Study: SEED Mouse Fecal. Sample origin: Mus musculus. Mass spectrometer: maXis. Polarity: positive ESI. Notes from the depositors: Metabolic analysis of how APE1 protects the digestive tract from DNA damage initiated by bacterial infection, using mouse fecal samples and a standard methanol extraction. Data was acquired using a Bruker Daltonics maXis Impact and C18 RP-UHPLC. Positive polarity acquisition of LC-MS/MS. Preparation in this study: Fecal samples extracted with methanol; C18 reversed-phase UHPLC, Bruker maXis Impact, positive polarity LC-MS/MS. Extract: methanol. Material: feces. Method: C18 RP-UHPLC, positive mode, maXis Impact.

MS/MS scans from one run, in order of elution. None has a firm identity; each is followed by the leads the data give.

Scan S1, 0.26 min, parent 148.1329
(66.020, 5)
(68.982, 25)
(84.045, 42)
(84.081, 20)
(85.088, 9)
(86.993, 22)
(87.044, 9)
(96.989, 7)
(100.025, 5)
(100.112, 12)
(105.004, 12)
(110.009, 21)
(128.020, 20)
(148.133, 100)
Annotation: Tentative composition C7H18NO2+. The call may need more than this one scan. Much of the strong signal is not assigned to this ion.

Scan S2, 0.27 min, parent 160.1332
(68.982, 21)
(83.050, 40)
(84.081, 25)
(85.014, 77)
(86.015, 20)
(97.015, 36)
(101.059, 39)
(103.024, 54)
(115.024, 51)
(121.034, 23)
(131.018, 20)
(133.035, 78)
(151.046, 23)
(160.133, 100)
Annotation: Tentative composition C8H18NO2+. Much of the strong signal is not assigned to this ion.

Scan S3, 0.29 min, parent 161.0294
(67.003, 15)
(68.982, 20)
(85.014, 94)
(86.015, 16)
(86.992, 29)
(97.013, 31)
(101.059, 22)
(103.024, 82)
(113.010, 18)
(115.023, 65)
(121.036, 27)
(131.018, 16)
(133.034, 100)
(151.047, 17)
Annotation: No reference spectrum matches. Formula: undetermined. Neutral losses: CO to 133.034, CH2O to 131.018, CH2O2 to 115.023, CH2O2 + H2O to 97.013.
